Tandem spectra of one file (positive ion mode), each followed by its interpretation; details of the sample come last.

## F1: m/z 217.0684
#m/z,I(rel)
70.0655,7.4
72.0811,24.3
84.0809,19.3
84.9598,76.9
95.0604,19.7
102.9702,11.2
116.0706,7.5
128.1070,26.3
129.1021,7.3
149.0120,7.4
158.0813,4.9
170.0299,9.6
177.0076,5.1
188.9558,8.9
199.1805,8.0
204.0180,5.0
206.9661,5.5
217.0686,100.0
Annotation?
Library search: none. Formula: undetermined. By mass alone: 95.0604 C5H7N2+, 70.0655 C4H8N+. It comes off at 0.3 min.

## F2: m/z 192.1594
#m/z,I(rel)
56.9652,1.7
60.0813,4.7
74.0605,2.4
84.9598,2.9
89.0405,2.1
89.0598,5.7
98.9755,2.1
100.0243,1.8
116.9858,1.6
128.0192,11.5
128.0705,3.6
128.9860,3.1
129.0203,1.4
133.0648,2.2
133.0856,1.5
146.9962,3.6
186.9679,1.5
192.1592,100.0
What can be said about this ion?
Tentative composition C9H22NO3+. It comes off at 0.3 min.

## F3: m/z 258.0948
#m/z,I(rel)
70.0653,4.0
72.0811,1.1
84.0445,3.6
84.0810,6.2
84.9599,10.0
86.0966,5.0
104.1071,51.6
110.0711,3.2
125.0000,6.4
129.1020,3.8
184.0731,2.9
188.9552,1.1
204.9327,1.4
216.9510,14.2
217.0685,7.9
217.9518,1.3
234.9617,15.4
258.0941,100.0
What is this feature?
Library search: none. Tentative formulas, best first: C15H16NOS+ (score 0.27, explains 44%). By mass alone: 110.0711 C5H8N3+, 104.1071 C5H14NO+, 86.0966 C5H12N+, 84.0810 C5H10N+, 84.0445 C4H6NO+, 70.0653 C4H8N+. It comes off at 0.3 min.

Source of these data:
Organism: Rattus norvegicus
Mass spectrometer: Q Exactive
Preparation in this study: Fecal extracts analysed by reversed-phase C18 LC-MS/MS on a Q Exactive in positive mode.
Treatment: control diet
Material: feces
Setting: normal light-dark cycle
Data set: ONR Primary - Rat - fecal
Tags: ONR, Stool, metabolomics, sleep, GNPS
MassIVE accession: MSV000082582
